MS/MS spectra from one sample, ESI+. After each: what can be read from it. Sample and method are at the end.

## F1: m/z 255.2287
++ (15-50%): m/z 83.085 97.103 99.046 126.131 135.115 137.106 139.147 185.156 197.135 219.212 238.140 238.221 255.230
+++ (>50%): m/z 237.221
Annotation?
Likely formula C16H30O2 ([M+H]+, ion C16H31O2+). Retention 6.7 min.

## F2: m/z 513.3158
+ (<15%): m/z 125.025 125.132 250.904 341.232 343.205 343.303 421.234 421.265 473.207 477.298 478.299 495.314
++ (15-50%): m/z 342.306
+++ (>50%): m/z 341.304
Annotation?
Likely the lipid LPG 18:0 (C24H49O9P, [M+H]+). Retention 6.7 min.
Annotated peaks: m/z 341.304 C21H41O3+; m/z 477.298 C24H46O7P+ (loss of 2 H2O)

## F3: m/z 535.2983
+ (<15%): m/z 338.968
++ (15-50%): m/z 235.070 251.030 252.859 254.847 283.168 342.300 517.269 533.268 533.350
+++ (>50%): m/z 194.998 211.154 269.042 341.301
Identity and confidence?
A weak lead: LPG 18:0, C24H49O9P, [M+Na]+. Retention 6.7 min.

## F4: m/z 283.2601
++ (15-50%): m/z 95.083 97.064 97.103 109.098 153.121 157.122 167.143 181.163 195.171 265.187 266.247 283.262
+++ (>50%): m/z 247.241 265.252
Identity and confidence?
Best ion formula, uncertain: C18H35O2+. Some main peaks are unassigned, so the spectrum may be mixed. Retention 6.4 min.

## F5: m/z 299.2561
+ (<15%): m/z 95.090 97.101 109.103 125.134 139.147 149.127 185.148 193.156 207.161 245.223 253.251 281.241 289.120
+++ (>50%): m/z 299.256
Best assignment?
Best ion formula, uncertain: C18H35O3+. Retention 6.6 min.

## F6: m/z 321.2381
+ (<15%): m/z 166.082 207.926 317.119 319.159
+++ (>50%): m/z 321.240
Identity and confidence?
Ion formula C18H34NaO3+; adduct and structure open. Another ion of the same compound would help confirm this. Retention 6.5 min.

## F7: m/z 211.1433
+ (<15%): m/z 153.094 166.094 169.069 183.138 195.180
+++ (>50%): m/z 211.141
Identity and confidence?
Best ion formula, uncertain: C11H19N2O2+. A better scan would help confirm this. Retention 6.4 min.

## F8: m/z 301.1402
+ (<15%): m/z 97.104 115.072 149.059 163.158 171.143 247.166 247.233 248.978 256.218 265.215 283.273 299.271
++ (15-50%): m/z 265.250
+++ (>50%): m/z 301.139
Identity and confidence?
Best ion formula, uncertain: C16H22NaO4+. A better scan would help confirm this. Retention 6.3 min.

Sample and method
Source: Staphylococcus saprophyticus
Acquired on: maXis
Study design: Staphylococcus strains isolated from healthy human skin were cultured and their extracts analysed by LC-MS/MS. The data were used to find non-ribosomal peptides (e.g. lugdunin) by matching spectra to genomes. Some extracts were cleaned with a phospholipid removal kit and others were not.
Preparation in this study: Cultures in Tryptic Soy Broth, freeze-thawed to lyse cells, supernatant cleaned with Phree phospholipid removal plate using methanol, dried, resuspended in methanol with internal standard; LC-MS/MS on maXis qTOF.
Run details: medium: Tryptic Soy Broth; setting: healthy human skin isolate; material: bacterial culture supernatant extract; extract: methanol
Dataset: Staphylococcus healthy skin isolates
